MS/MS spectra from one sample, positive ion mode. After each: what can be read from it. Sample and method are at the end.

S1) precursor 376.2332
87.0442, 3 | 89.0598, 57 = C4H9O2+ | 91.0542, 5 = C7H7+ | 93.0700, 15 = C7H9+ | 95.0494, 5 = C6H7O+ | 97.0649, 6 = C6H9O+ | 109.0648, 3 | 119.0493, 3 | 121.0649, 100 = C8H9O+ | 123.0804, 4 | 133.0860, 32 = C6H13O3+ | 139.0754, 3 | 147.0805, 8 = C10H11O+ | 165.0911, 53 = C10H13O2+ | 177.1124, 9 = C8H17O4+ | 209.1170, 13 | 359.1483, 4 | 359.2061, 23 = C18H31O7+ (NH3 lost)
What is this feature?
[M+NH4]+ of C18H30O7, probably OCCOCCOCCOCCOCCOCCOc1ccccc1. Class: Phenol ethers. (p = 0.76). Eluted at 6.6 min.
Structure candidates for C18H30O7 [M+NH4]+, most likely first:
- OCCOCCOCCOCCOCCOCCOc1ccccc1 (76%)
- something else (24%)

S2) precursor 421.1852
95.0856, 8 = C7H11+ | 97.0650, 6 = C6H9O+ | 159.1172, 7 = C12H15+ | 211.1124, 7 = C15H15O+ | 269.1529, 6 = C18H21O2+ | 283.1697, 6 = C19H23O2+ | 297.1491, 7 = C19H21O3+ | 311.1645, 9 = C20H23O3+ | 315.1580, 6 | 339.1586, 7 = C21H23O4+ (CH6O4 lost) | 343.1515, 6 | 357.1693, 9 = C21H25O5+ (CH2O2 + H2O lost) | 357.2059, 6 | 375.1798, 6 = C21H27O6+ (CH2O2 lost) | 385.1621, 11 | 389.1588, 7 = C21H25O7+ (CH4O lost) | 403.1740, 20 | 421.1838, 100 = precursor
Identity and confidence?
Ion C22H29O8+, likely [M+H]+ of C22H28O8; structure open. (p = 0.84). Eluted at 6.6 min.
Structure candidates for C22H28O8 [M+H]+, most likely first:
- CC1CC12C(=O)C1=C(C(=O)C2O)C2(C)CCCC(C)(CC(=O)O)C2C(O)C1OC=O (10%)
- something else (90%)

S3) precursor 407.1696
99.0442, 11 = C5H7O2+ | 107.0856, 7 = C8H11+ | 241.1225, 7 = C16H17O2+ | 269.1529, 7 = C18H21O2+ | 283.1332, 7 = C18H19O3+ | 297.1489, 8 = C19H21O3+ | 301.1446, 8 = C18H21O4+ | 315.1596, 7 = C19H23O4+ (C2H4O4 lost) | 343.1538, 14 = C20H23O5+ (CH2O2 + H2O lost) | 343.1919, 7 | 357.1323, 8 | 361.1652, 10 = C20H25O6+ (CH2O2 lost) | 371.1481, 9 = C21H23O6+ (2 H2O lost) | 371.1873, 7 | 375.1424, 13 | 389.1564, 21 | 389.1978, 9 | 407.1684, 100 = precursor
What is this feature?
Ion formula probably C21H27O8+. (p = 0.62). Eluted at 6.1 min.

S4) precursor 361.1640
159.1170, 2 | 171.1164, 3 = C13H15+ | 177.0893, 6 = C9H14NaO2+ | 207.0633, 3 | 213.1272, 3 = C15H17O+ | 241.1219, 2 | 249.1464, 9 = C13H22NaO3+ | 251.1440, 2 | 255.1388, 3 = C17H19O2+ | 269.1189, 3 | 269.1539, 5 = C18H21O2+ (H5NaO4 lost) | 275.1255, 64 = C14H20NaO4+ (C4H6O2 lost) | 293.1506, 3 | 297.1490, 6 | 315.1594, 6 | 343.1541, 12 | 343.1922, 3 | 361.1632, 100 = precursor
What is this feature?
Ion C18H26NaO6+, likely [M+Na]+ of C18H26O6; structure open. (p = 0.70). Eluted at 6.1 min.

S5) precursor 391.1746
105.0699, 6 = C8H9+ | 119.0858, 6 = C9H11+ | 145.1013, 6 = C11H13+ | 149.0235, 100 = C8H5O3+ | 157.1015, 6 = C12H13+ | 167.0343, 9 = C8H7O4+ | 220.0939, 6 | 221.0973, 7 | 281.1540, 6 = C19H21O2+ | 299.1648, 7 = C19H23O3+ (C2H4O4 lost) | 313.1431, 7 = C19H21O4+ (C2H6O3 lost) | 327.1590, 9 = C20H23O4+ (CH2O2 + H2O lost) | 345.1695, 10 = C20H25O5+ (CH2O2 lost) | 355.1534, 7 = C21H23O5+ (2 H2O lost) | 355.1906, 7 | 373.1648, 17 = C21H25O6+ (H2O lost) | 373.2030, 7 | 391.1745, 85 = precursor
Annotation?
Ion C21H27O7+, likely [M+H]+ of C21H26O7; structure open. (p = 0.80). Eluted at 6.5 min.

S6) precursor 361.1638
159.1170, 5 = C12H15+ | 171.1170, 5 = C13H15+ | 183.1172, 5 = C14H15+ | 223.1481, 4 = C17H19+ | 251.1423, 4 = C18H19O+ | 255.1378, 7 = C17H19O2+ | 269.1538, 8 = C18H21O2+ (C2H4O4 lost) | 283.1328, 5 = C18H19O3+ (C2H6O3 lost) | 297.1480, 9 = C19H21O3+ (CH2O2 + H2O lost) | 297.1845, 4 | 299.1621, 6 | 301.1441, 7 = C18H21O4+ (C2H4O2 lost) | 315.1593, 13 = C19H23O4+ (CH2O2 lost) | 325.1434, 7 = C20H21O4+ (2 H2O lost) | 325.1809, 4 | 343.1540, 16 = C20H23O5+ (H2O lost) | 343.1921, 5 | 361.1631, 100 = precursor
Best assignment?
Ion C20H25O6+, likely [M+H]+ of C20H24O6; structure open. (p = 0.86). Eluted at 6.6 min.

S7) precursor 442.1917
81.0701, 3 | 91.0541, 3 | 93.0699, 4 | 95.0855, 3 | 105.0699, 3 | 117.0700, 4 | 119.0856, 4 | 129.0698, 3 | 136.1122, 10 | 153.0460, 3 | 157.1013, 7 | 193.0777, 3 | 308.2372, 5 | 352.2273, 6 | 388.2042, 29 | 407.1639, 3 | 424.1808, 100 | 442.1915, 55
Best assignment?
Mass differences fit H2O to 424.1808. Low-mass fragments fit 157.1013 C12H13+, 136.1122 C9H14N+. Eluted at 6.7 min.

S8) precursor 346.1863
87.0442, 75 = C4H7O2+ | 89.0598, 26 = C4H9O2+ | 93.0699, 17 = C7H9+ | 103.0390, 94 = C4H7O3+ | 109.0648, 13 = C7H9O+ | 121.0648, 100 = C8H9O+ | 131.0703, 15 = C6H11O3+ | 133.0648, 11 = C9H9O+ | 135.0804, 53 = C9H11O+ | 149.0962, 24 = C10H13O+ | 159.0806, 7 = C11H11O+ | 165.0911, 31 = C10H13O2+ | 177.0911, 22 = C11H13O2+ | 179.1067, 19 = C11H15O2+ | 197.1172, 45 = C11H17O3+ | 209.1173, 12 = C12H17O3+ | 265.1435, 9 = C15H21O4+ (CH7NO3 lost) | 329.1598, 11 = C16H25O7+ (NH3 lost)
Annotation?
Tentatively O=C(O)COCCOCCOCCOCCOc1ccccc1 or a related isomer (C16H24O7, [M+NH4]+). (p = 0.50). Eluted at 6.6 min.
Structure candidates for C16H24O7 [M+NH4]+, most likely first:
- O=C(O)COCCOCCOCCOCCOc1ccccc1 (22%)
- something else (78%)

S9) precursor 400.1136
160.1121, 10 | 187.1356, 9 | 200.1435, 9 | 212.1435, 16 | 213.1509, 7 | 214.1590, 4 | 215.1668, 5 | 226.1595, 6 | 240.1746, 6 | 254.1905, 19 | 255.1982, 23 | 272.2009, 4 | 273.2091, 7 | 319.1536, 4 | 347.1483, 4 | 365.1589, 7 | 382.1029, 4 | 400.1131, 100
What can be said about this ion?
Mass differences fit H2O to 382.1029. Low-mass fragments fit 160.1121 C11H14N+. Eluted at 6.7 min.

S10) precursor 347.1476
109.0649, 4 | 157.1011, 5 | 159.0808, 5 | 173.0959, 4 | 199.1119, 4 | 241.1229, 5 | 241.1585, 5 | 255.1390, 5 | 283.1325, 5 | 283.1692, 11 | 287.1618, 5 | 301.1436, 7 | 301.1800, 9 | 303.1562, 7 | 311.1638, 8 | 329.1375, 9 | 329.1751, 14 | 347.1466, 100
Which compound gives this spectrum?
Mass differences fit H2O to 329.1375, CH2O2 + H2O to 283.1325. Low-mass fragments fit 157.1011 C12H13+, 109.0649 C7H9O+. Eluted at 6.7 min.

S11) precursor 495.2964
87.0442, 9 = C4H7O2+ | 89.0598, 17 | 95.0491, 8 = C6H7O+ | 97.0649, 9 = C6H9O+ | 107.0853, 8 = C8H11+ | 109.0648, 11 = C7H9O+ | 117.0547, 100 = C5H9O3+ | 119.0853, 7 = C9H11+ | 123.0804, 9 | 125.0598, 6 = C7H9O2+ | 133.0860, 15 | 133.1014, 9 = C10H13+ | 135.0806, 7 = C9H11O+ | 161.0816, 9 | 161.0956, 8 = C11H13O+ | 165.0910, 7 = C10H13O2+ | 243.1380, 7 = C16H19O2+ | 460.1956, 7
Which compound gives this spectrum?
Ion formula probably C28H39N4O4+. The call may need more than this one scan. (p = 0.62). Eluted at 6.6 min.

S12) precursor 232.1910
88.0759, 56 = C4H10NO+ | 95.0858, 3 | 97.0650, 4 | 106.0864, 100 = C4H12NO2+ | 109.1014, 7 = C8H13+ | 123.0805, 3 | 137.0962, 14 = C9H13O+ (C3H13NO2 lost) | 155.1068, 7 = C9H15O2+ (C3H11NO lost) | 165.0912, 60 | 169.1221, 3 | 171.1381, 34 = C10H19O2+ (C2H7NO lost) | 183.1016, 5 | 187.1117, 4 | 197.1172, 11 | 201.1122, 5 | 214.1802, 4 = C12H24NO2+ (H2O lost) | 215.1283, 9 | 232.1892, 9 = precursor
What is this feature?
Tentatively N,N-bis(2-hydroxyethyl)octanamide, CCCCCCCC(=O)N(CCO)CCO (C12H25NO3, [M+H]+). Class: Fatty Acyls. (p = 0.60). Eluted at 6.5 min.
Structure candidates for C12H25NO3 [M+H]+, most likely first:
- N,N-bis(2-hydroxyethyl)octanamide, CCCCCCCC(=O)N(CCO)CCO (60%)
- something else (40%)

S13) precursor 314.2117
146.0962, 1 | 186.1278, 1 | 187.1353, 2 | 200.1434, 14 = C14H18N+ | 212.1435, 1 | 214.1593, 5 = C15H20N+ | 215.1671, 39 = C15H21N+• | 233.1171, 1 | 251.1279, 1 | 261.1132, 1 | 261.1480, 1 | 265.1079, 1 | 270.2218, 6 = C19H28N+ (CO2 lost) | 279.1228, 2 | 279.1591, 2 | 297.1334, 3 | 297.1693, 1 | 314.2118, 100 = precursor
Which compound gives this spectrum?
Ion C20H28NO2+, likely [M+H]+ of C20H27NO2; structure open. (p = 0.72). Eluted at 6.1 min.

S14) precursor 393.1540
109.0649, 35 = C7H9O+ | 145.1012, 35 = C11H13+ | 157.1010, 40 = C12H13+ | 229.1222, 41 = C15H17O2+ | 243.1385, 43 = C16H19O2+ | 253.1233, 33 = C17H17O2+ | 271.1337, 43 = C17H19O3+ | 285.1489, 45 = C18H21O3+ | 289.1432, 35 = C17H21O4+ | 297.1841, 45 | 299.1281, 32 = C18H19O4+ (C2H6O4 lost) | 303.1593, 35 = C18H23O4+ (C2H2O4 lost) | 313.1435, 54 = C19H21O4+ (CH4O4 lost) | 331.1540, 73 = C19H23O5+ (CH2O3 lost) | 349.1628, 45 | 359.1466, 49 | 363.1451, 33 = C19H23O7+ (CH2O lost) | 377.1577, 100
Which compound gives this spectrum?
Ion C20H25O8+, likely [M+H]+ of C20H24O8; structure open. (p = 0.71). Eluted at 6.2 min.

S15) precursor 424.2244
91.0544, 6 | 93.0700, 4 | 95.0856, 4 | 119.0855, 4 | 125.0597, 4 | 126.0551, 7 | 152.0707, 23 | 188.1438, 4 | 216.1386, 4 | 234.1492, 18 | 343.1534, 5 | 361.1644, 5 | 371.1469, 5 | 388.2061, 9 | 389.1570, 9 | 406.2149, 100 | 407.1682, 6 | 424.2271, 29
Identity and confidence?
Mass differences fit H2O to 406.2149. Low-mass fragments fit 152.0707 C8H10NO2+, 126.0551 C6H8NO2+, 91.0544 C7H7+. Formula candidates: C22H35NO5P+, score 0.22. Eluted at 6.2 min.

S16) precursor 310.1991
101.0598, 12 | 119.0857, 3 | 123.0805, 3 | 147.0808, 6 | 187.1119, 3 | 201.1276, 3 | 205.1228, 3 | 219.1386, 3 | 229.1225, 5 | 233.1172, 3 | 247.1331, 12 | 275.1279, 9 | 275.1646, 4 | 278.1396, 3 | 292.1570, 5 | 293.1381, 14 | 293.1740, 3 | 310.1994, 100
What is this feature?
The ion is C15H29NNaO4+. Another ion of the same compound would help confirm this. Eluted at 6.3 min.

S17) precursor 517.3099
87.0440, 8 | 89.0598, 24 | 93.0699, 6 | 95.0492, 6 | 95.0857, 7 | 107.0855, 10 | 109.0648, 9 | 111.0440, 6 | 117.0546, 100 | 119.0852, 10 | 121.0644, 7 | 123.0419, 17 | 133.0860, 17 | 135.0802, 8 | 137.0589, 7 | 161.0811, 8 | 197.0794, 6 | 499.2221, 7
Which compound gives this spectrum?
Low-mass fragments fit 161.0811 C7H13O4+, 135.0802 C9H11O+, 133.0860 C6H13O3+, 121.0644 C8H9O+, 119.0852 C9H11+, 117.0546 C5H9O3+, 111.0440 C6H7O2+, 109.0648 C7H9O+, 107.0855 C8H11+, 95.0857 C7H11+, 95.0492 C6H7O+, 93.0699 C7H9+, 89.0598 C4H9O2+, 87.0440 C4H7O2+. Often a marker: 133.0860 (polyethylene glycol unit), 89.0598 (polyethylene glycol unit); isomers are possible. Eluted at 6.7 min.

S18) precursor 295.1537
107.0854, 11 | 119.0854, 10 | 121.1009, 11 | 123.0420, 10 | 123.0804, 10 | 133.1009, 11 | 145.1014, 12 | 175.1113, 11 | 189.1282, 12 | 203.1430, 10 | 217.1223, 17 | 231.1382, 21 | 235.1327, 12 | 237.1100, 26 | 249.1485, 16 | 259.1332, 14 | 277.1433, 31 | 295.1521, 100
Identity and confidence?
Mass differences fit H2O to 277.1433, 2 H2O to 259.1332, CH2O2 to 249.1485, CH2O2 + H2O to 231.1382. Low-mass fragments fit 145.1014 C11H13+, 133.1009 C10H13+, 121.1009 C9H13+, 119.0854 C9H11+, 107.0854 C8H11+. Eluted at 6.6 min.

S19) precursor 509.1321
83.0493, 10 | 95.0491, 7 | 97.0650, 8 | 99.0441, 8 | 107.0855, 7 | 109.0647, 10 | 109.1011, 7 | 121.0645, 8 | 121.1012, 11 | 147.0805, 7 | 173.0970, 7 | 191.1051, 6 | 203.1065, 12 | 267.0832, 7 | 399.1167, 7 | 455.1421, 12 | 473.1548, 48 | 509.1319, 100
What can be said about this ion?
Mass differences fit HCl to 473.1548. Low-mass fragments fit 121.1012 C9H13+, 121.0645 C8H9O+, 109.1011 C8H13+, 109.0647 C7H9O+, 107.0855 C8H11+, 99.0441 C5H7O2+, 97.0650 C6H9O+, 95.0491 C6H7O+, 83.0493 C5H7O+. Eluted at 6.8 min.

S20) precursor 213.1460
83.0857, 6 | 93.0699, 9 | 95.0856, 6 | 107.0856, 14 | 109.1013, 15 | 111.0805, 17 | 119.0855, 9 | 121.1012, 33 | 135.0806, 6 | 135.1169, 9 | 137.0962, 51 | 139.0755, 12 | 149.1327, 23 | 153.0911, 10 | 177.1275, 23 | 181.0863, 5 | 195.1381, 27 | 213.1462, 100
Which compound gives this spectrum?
Ion formula probably C10H22NaO3+. Another ion of the same compound would help confirm this. Eluted at 6.8 min.

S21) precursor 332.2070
87.0443, 2 | 89.0598, 52 = C4H9O2+ | 91.0544, 4 | 93.0700, 16 = C7H9+ | 95.0493, 4 | 103.0543, 2 | 119.0493, 2 | 119.0856, 2 | 121.0649, 100 = C8H9O+ | 133.0860, 34 = C6H13O3+ | 136.1123, 4 | 139.0752, 2 | 147.0805, 7 = C10H11O+ | 165.0912, 44 = C10H13O2+ | 177.1124, 4 = C8H17O4+ | 209.1174, 15 | 227.1276, 2 | 315.1805, 34 = C16H27O6+ (NH3 lost)
What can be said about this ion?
[M+NH4]+ of C16H26O6, probably 2-[2-[2-[2-(2-phenoxyethoxy)ethoxy]ethoxy]ethoxy]ethanol, OCCOCCOCCOCCOCCOc1ccccc1. Class: Phenol ethers. (p = 0.76). Eluted at 6.4 min.
Structure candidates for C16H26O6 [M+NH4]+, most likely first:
- 2-[2-[2-[2-(2-phenoxyethoxy)ethoxy]ethoxy]ethoxy]ethanol, OCCOCCOCCOCCOCCOc1ccccc1 (76%)
- something else (24%)

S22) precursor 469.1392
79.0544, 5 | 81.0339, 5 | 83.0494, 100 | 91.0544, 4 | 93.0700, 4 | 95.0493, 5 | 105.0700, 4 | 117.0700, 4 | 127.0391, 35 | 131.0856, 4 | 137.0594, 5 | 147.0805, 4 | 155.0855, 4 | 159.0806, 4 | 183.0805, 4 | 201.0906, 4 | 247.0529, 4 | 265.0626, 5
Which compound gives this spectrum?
Low-mass fragments fit 127.0391 C6H7O3+, 83.0494 C5H7O+, 79.0544 C6H7+. Formula candidates: C27H21N2O6+, score 0.39; C23H27NaO7P+, score 0.10. Eluted at 6.8 min.

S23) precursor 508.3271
93.0699, 8 = C7H9+ | 95.0494, 9 = C6H7O+ | 97.0648, 7 = C6H9O+ | 105.0699, 12 = C8H9+ | 109.0652, 12 = C7H9O+ | 110.0963, 46 = C7H12N+ | 157.1013, 9 = C12H13+ | 171.1169, 7 = C13H15+ | 173.0963, 11 = C12H13O+ | 185.0962, 9 = C13H13O+ | 434.3277, 11 = C26H44NO4+ (C2H2O3 lost) | 472.3023, 10 | 473.1719, 15 | 473.2238, 9 | 490.2490, 8 | 490.3186, 42 | 491.1891, 9 | 508.3291, 100 = precursor
Which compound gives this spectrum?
Ion formula probably C28H46NO7+. (p = 0.82). Eluted at 6.3 min.

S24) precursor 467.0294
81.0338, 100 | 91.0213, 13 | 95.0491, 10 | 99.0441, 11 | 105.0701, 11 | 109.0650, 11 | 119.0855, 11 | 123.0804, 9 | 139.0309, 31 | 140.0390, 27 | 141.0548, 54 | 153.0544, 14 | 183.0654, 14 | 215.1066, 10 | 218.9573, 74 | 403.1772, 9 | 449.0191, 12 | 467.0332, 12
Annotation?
Mass differences fit H2O to 449.0191. Low-mass fragments fit 153.0544 C8H9O3+, 141.0548 C7H9O3+, 119.0855 C9H11+, 109.0650 C7H9O+, 105.0701 C8H9+, 99.0441 C5H7O2+, 95.0491 C6H7O+, 81.0338 C5H5O+. Eluted at 6.5 min.

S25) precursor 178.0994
79.0545, 3 = C6H7+ (C2H10ClNO lost) | 81.0701, 4 = C6H9+ (C2H8ClNO lost) | 83.0493, 2 | 83.0857, 43 = C6H11+ (C2H6ClNO lost) | 84.0809, 1 | 86.0602, 9 = C4H8NO+ (C4H9Cl lost) | 88.0758, 2 | 97.1013, 63 = C7H13+ (CH4ClNO lost) | 98.0967, 1 | 100.0757, 6 = C5H10NO+ (C3H7Cl lost) | 100.1121, 9 = C6H14N+ (C2H3ClO lost) | 107.0856, 10 | 119.0492, 1 | 124.1121, 2 | 125.0962, 31 | 142.1227, 9 = C8H16NO+ (HCl lost) | 178.0994, 100 = precursor
Which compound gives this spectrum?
Tentatively 8-chlorooctanamide, NC(=O)CCCCCCCCl (C8H16ClNO, [M+H]+). Class: Fatty Acyls. (p = 0.64). Eluted at 6.6 min.
Structure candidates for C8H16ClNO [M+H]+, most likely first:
- 8-chlorooctanamide, NC(=O)CCCCCCCCl (64%)
- something else (36%)

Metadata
Source given for the study: environmental samples
Instrument: Q Exactive
Run details: extract: PPL solid-phase extraction, methanol eluate; material: seawater dissolved organic matter extract; setting: dark incubation experiment
Title: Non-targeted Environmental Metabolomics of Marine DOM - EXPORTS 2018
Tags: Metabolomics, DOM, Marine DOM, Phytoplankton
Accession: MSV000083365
